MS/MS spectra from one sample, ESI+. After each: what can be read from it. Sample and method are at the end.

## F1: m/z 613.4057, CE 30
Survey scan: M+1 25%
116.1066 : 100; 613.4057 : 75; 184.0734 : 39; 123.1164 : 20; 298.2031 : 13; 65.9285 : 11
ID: Fragments with one fitting formula: 123.1164 C9H15+, 116.1066 C6H14NO+. No confident formula. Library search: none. RT = 1.6 min

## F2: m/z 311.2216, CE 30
127.1115 : 100 C8H15O+; 109.1010 : 84 C8H13+; 95.0854 : 68 C7H11+; 149.1324 : 65 C11H17+; 111.1168 : 58 C8H15+; 123.1174 : 56 C9H15+; 293.2476 : 52; 123.0811 : 51 C8H11O+; 70.9893 : 46; 69.0697 : 44 C5H9+; 129.0452 : 41
ID: Tentative composition C18H31O4+. Estimated probability 0.52. The spectrum may be mixed. RT = 1.6 min.
Ranked candidates for C18H30O4 [M+H]+: CC1=CCC2C(C)(C)CCCC2(C)C1C(=O)OCC(O)CO (0.13); something else (0.87)

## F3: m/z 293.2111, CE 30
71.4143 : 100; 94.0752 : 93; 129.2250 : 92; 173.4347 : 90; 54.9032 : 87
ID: Tentative composition C18H29O3+. A better scan would help confirm this. Much of the strong signal is not assigned to this ion. The spectrum may be mixed. RT = 1.6 min

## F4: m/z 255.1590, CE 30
111.0438 : 100 C6H7O2+; 167.1071 : 62 C10H15O2+ loss of C4H8O2; 109.1011 : 59 C8H13+; 237.1853 : 48; 95.0852 : 46 C7H11+; 121.1014 : 41 C9H13+; 122.1521 : 41; 111.0801 : 40 C7H11O+; 54.9279 : 37
ID: Tentative composition C14H23O4+. Estimated probability 0.64. The spectrum may be mixed. RT = 1.6 min

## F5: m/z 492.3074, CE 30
184.0730 : 100 C5H15NO4P+; 104.1067 : 50 C5H14NO+; 492.3075 : 16 precursor; 202.1073 : 12 C9H16NO4+; 59.0603 : 10; 193.1388 : 10; 88.1117 : 9 C5H14N+; 123.1173 : 8 C9H15+; 119.0855 : 7 C9H11+; 60.0808 : 6 C3H10N+; 363.1717 : 6; 227.9140 : 5; 113.0596 : 5 C6H9O2+; 233.8525 : 5
ID: A weak lead: LPC 16:2, C24H46NO7P, [M+H]+. Estimated probability 0.57. The spectrum may be mixed. RT = 1.6 min

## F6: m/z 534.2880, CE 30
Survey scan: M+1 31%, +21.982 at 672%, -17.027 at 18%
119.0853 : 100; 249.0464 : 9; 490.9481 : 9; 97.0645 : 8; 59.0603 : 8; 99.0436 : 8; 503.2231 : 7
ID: Fragments with one fitting formula: 119.0853 C9H11+, 99.0436 C5H7O2+, 97.0645 C6H9O+, 59.0603 C2H7N2+. Ranked ion formulas (unconfirmed): C32H41ClN3O2+, score 0.23. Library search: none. RT = 1.6 min

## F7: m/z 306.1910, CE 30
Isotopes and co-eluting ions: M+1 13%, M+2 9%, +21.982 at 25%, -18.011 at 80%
113.0599 : 100 C6H9O2+; 97.0644 : 42 C6H9O+; 95.9813 : 35
ID: Tentative composition C14H28NO6+. Estimated probability 0.90. RT = 1.6 min

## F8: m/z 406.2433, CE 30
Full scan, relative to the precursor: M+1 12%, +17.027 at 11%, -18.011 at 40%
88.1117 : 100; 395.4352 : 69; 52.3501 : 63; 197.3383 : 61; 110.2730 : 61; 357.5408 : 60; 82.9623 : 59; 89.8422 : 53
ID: Tentative composition C19H36NO8+. A better scan would help confirm this. Much of the strong signal is not assigned to this ion. RT = 1.6 min

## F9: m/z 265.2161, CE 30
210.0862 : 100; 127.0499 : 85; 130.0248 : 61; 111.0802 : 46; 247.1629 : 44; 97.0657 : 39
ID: Tentative composition C17H29O2+. A better scan would help confirm this. Much of the strong signal is not assigned to this ion. The spectrum may be mixed. RT = 1.6 min

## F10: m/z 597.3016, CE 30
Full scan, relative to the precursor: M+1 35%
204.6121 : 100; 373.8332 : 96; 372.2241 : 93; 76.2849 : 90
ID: Tentative composition C29H45N2O11+. This ion alone may not settle the call. Much of the strong signal is not assigned to this ion. RT = 1.6 min

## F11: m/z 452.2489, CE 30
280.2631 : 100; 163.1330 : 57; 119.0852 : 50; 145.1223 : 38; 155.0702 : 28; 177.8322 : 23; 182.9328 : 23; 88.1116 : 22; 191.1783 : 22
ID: Ranked ion formulas (unconfirmed): C20H38NO10+, score 0.94. Under C20H38NO10+: peaks explained: 191.1783 C14H23+, 163.1330 C8H19O3+, 155.0702 C8H11O3+, 145.1223 C8H17O2+, 119.0852 C9H11+. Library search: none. The spectrum may be mixed. RT = 1.6 min

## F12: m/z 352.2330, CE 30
97.0646 : 100 C6H9O+; 99.0445 : 87 C5H7O2+; 109.1007 : 82 C8H13+; 105.8988 : 73; 123.0798 : 73 C8H11O+; 108.8816 : 70; 76.9328 : 68; 63.0946 : 67
ID: Tentative composition C16H34NO7+. A better scan would help confirm this. Estimated probability 0.86. The spectrum may be mixed. RT = 1.6 min

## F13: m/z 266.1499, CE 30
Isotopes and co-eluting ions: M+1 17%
127.0500 : 100 C5H7N2O2+; 210.0876 : 90 C9H12N3O3+ loss of C4H8; 84.0444 : 41 C4H6NO+; 81.0697 : 24 C6H9+; 130.0241 : 21 C3H4N3O3+; 170.0569 : 16
ID: Likely formula C13H19N3O3 ([M+H]+, ion C13H20N3O3+). Estimated probability 0.78. RT = 1.6 min.
Ranked candidates for C13H19N3O3 [M+H]+: C=CCn1c(=O)n(CC=C)c(=O)n(C(C)(C)C)c1=O (in silico) (0.10); 1-butyl-3,5-bis(prop-2-enyl)-1,3,5-triazinane-2,4,6-trione, C=CCn1c(=O)n(CC=C)c(=O)n(CCCC)c1=O (0.04); something else (0.86)

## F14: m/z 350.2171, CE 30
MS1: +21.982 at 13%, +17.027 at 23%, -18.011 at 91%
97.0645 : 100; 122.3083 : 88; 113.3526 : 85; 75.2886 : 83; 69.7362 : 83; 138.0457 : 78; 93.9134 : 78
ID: Tentative composition C16H32NO7+. This ion alone may not settle the call. Much of the strong signal is not assigned to this ion. RT = 1.6 min

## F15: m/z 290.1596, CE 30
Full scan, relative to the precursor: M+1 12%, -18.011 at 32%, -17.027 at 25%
169.0854 : 100 C9H13O3+; 127.0750 : 50 C7H11O2+; 227.1296 : 41; 111.0438 : 25 C6H7O2+; 139.1123 : 23 C9H15O+; 123.8603 : 20; 209.1161 : 19 C12H17O3+ loss of CH7NO3; 192.0140 : 19; 145.1057 : 17; 70.8832 : 16
ID: Tentative composition C13H24NO6+. Estimated probability 0.52. RT = 1.6 min.
Ranked candidates for C13H23NO6 [M+H]+: diethyl 2-[(2S)-4-methyl-1-nitropentan-2-yl]propanedioate, CCOC(=O)C(C(=O)OCC)C(CC(C)C)C[N+](=O)[O-] (0.11); something else (0.89)

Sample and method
Species: Caenorhabditis elegans
Instrument: Thermo Orbitrap ID-X Tribrid
Material: whole worms (day 1 adults)
Time: day 1 adult
Genotype: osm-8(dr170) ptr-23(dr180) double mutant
Medium: NGM plates with OP50, 51 mM NaCl
Method: positive mode lipidomics, C18
This injection: sample source: C.Elegans tissue
Title: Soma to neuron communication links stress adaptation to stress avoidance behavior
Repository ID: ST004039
